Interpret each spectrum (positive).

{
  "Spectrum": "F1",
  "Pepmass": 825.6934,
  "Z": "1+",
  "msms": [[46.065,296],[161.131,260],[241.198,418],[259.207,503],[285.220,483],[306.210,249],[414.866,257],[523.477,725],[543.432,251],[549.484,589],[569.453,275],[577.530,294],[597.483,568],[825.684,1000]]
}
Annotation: By mass alone: 46.065 C2H8N+.

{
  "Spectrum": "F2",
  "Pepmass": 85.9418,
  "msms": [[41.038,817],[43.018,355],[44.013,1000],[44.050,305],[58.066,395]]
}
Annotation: No confident match or formula.

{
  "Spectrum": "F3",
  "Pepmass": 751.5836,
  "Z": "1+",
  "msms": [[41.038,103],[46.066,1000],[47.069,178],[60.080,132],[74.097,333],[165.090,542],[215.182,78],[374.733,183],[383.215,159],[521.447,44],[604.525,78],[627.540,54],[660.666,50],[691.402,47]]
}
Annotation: By mass alone: 74.097 C4H12N+, 60.080 C3H10N+, 46.066 C2H8N+, 41.038 C3H5+.

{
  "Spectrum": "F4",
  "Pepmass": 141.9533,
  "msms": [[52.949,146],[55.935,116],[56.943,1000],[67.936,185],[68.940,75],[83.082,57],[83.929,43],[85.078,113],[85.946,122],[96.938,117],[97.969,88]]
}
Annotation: Likely inorganic or metal-containing ion. (p = 0.80).

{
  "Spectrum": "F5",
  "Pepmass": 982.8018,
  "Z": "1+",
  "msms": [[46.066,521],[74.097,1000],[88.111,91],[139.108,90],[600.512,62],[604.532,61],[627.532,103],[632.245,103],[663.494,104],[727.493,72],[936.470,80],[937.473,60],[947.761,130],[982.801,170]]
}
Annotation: Mass differences fit H2O + NH3 to 947.761. By mass alone: 88.111 C5H14N+, 74.097 C4H12N+, 46.066 C2H8N+.

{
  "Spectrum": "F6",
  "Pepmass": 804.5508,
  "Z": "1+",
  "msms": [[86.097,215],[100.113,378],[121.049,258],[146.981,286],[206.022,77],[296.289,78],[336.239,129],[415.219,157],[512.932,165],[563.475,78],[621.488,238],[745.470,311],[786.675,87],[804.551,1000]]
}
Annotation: C44H80NNaO8P+; most likely C44H80NO8P as [M+Na]+. No structure assigned. Class: Glycerophospholipids. (p = 0.90).
Peaks: 86.097 = C5H12N+; 100.113 = C6H14N+; 121.049 = C4H9O4+; 146.981 = C2H5NaO4P+; 804.551 = precursor

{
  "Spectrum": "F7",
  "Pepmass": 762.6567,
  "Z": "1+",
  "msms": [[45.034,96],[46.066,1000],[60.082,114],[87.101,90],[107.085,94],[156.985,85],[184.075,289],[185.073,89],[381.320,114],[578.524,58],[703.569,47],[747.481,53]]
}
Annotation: By mass alone: 107.085 C8H11+, 60.082 C3H10N+, 46.066 C2H8N+, 45.034 C2H5O+.

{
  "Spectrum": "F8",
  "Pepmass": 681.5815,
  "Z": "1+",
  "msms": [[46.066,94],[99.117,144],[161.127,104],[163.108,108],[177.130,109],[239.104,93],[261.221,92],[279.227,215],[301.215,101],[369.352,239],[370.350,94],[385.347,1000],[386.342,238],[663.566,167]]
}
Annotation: By mass alone: 99.117 C7H15+, 46.066 C2H8N+.

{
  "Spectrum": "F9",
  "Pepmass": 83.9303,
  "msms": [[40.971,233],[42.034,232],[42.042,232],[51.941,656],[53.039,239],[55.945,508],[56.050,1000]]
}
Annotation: Unassigned.

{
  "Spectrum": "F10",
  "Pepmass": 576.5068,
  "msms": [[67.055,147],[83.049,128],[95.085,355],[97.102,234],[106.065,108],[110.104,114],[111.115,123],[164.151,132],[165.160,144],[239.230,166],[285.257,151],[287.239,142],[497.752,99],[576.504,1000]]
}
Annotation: By mass alone: 106.065 C7H8N+, 97.102 C7H13+, 95.085 C7H11+, 67.055 C5H7+.

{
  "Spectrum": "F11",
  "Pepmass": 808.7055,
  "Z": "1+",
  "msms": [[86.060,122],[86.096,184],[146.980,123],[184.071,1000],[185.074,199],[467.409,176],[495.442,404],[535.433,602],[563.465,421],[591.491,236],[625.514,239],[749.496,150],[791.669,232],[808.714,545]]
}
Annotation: By mass alone: 86.096 C5H12N+, 86.060 C4H8NO+.

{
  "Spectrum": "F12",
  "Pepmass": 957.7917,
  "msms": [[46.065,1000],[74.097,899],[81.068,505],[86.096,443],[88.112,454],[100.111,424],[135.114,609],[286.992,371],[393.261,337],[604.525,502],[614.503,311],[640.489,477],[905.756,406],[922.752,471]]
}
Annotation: Mass differences fit H2O + NH3 to 922.752. By mass alone: 88.112 C5H14N+, 86.096 C5H12N+, 74.097 C4H12N+, 46.065 C2H8N+. Possible markers: 86.096 (leucine or isoleucine immonium).

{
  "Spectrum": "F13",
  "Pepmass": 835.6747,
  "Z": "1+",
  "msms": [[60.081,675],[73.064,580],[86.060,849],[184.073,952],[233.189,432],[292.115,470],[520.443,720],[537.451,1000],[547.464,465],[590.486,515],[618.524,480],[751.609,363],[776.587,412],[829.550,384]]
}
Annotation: By mass alone: 86.060 C4H8NO+, 60.081 C3H10N+.

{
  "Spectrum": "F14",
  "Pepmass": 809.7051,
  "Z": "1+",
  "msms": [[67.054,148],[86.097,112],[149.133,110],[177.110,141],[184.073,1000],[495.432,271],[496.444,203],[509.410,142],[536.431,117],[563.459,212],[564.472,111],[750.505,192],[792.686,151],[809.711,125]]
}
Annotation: By mass alone: 149.133 C11H17+, 86.097 C5H12N+, 67.054 C5H7+.

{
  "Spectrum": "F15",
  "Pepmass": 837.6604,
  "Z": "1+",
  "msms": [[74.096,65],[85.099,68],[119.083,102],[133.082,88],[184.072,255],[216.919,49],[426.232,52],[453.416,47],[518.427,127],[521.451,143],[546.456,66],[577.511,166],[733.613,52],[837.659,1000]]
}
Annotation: By mass alone: 74.096 C4H12N+.

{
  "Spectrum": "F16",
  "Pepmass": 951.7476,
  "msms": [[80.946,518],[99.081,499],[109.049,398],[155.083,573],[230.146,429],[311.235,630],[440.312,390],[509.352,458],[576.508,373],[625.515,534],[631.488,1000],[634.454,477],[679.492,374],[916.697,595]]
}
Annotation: Unknown.

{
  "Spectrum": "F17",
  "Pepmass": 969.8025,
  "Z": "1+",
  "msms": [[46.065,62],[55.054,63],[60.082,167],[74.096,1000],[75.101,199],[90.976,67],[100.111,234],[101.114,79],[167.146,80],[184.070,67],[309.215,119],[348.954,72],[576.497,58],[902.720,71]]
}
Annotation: By mass alone: 100.111 C6H14N+, 74.096 C4H12N+, 60.082 C3H10N+, 55.054 C4H7+, 46.065 C2H8N+.

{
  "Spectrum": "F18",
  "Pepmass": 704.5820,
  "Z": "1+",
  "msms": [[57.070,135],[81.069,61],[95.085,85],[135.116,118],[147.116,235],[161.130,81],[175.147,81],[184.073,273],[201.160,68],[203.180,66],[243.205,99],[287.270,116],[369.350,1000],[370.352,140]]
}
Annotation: Best ion formula, uncertain: C43H78NO6+. (p = 0.54).
Peaks: 57.070 = C4H9+; 81.069 = C6H9+; 95.085 = C7H11+; 135.116 = C10H15+; 147.116 = C11H15+; 175.147 = C13H19+; 184.073 = C9H12O4+•; 203.180 = C15H23+; 369.350 = C27H45+

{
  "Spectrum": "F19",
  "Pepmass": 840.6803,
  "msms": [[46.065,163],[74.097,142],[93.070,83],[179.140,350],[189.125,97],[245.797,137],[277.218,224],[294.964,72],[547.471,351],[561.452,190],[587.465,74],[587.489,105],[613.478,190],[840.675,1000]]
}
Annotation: By mass alone: 93.070 C7H9+, 74.097 C4H12N+, 46.065 C2H8N+.

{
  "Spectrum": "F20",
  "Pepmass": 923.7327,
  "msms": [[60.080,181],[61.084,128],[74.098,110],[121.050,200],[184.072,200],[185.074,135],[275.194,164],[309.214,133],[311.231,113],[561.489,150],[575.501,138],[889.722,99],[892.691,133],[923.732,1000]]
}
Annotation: Mass differences fit CH5N to 892.691. By mass alone: 60.080 C3H10N+.

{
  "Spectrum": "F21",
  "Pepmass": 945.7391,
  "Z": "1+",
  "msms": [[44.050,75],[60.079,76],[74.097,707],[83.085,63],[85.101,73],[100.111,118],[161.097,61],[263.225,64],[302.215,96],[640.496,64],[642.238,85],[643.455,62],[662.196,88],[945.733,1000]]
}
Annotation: By mass alone: 85.101 C6H13+, 83.085 C6H11+, 74.097 C4H12N+, 44.050 C2H6N+.

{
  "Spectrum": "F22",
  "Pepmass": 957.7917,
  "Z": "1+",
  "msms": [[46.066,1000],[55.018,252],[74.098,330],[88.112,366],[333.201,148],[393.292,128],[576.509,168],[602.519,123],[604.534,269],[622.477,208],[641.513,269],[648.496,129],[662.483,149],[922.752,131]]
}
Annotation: Best ion formula, uncertain: C63H105O6+.

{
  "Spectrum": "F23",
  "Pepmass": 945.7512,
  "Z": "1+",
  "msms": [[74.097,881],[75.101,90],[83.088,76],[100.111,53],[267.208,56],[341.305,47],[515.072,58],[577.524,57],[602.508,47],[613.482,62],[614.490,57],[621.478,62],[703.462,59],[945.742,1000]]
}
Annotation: By mass alone: 100.111 C6H14N+, 74.097 C4H12N+.

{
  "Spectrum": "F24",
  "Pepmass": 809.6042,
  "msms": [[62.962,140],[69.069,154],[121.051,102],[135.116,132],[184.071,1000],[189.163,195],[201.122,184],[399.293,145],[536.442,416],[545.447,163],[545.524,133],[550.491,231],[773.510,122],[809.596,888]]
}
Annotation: Best ion formula, uncertain: C42H86N2O10P+. (p = 0.52).
Peaks: 69.069 = C5H9+; 121.051 = C7H7NO+•; 135.116 = C10H15+; 189.163 = C14H21+; 201.122 = C9H17N2O3+; 536.442 = C29H63NO5P+; 545.447 = C30H62N2O4P+; 550.491 = C31H69NO4P+; 809.596 = precursor

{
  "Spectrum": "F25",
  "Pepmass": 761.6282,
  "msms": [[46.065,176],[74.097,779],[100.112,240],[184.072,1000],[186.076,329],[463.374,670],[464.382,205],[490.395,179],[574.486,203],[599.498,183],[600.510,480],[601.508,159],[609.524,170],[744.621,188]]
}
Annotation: By mass alone: 100.112 C6H14N+, 74.097 C4H12N+, 46.065 C2H8N+.

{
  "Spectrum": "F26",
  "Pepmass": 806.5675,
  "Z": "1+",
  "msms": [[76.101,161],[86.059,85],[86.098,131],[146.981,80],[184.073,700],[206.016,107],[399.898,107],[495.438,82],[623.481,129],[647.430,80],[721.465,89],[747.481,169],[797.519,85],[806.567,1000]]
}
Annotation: C46H81NO8P+; most likely C46H80NO8P as [M+H]+. No structure assigned. Class: Glycerophospholipids. (p = 0.76).
Peaks: 86.059 = C4H8NO+; 184.073 = C5H15NO4P+; 495.438 = C31H59O4+; 647.430 = C37H62NO6P+•; 721.465 = C40H68NO8P+•; 806.567 = precursor

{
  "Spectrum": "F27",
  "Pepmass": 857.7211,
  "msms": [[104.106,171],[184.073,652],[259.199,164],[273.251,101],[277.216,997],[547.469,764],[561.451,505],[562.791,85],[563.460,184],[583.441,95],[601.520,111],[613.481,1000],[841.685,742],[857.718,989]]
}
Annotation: By mass alone: 104.106 C5H14NO+. Possible markers: 104.106 (choline).

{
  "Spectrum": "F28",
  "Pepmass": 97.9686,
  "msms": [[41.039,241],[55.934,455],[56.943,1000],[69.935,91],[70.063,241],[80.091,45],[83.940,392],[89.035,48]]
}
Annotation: Likely inorganic or metal-containing ion. (p = 0.80).

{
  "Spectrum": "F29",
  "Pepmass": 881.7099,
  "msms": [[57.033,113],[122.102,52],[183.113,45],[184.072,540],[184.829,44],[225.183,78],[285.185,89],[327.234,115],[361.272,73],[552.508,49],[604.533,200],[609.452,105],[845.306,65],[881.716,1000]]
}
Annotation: Best ion formula, uncertain: C51H98N2O7P+.
Peaks: 57.033 = C3H5O+; 184.072 = C5H15NO4P+; 285.185 = C19H25O2+; 327.234 = C22H31O2+; 609.452 = C35H64NO5P+•; 881.716 = precursor

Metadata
Organism or sample type: Homo sapiens
Mass spectrometer: 6545 Q-TOF LC/MS
Study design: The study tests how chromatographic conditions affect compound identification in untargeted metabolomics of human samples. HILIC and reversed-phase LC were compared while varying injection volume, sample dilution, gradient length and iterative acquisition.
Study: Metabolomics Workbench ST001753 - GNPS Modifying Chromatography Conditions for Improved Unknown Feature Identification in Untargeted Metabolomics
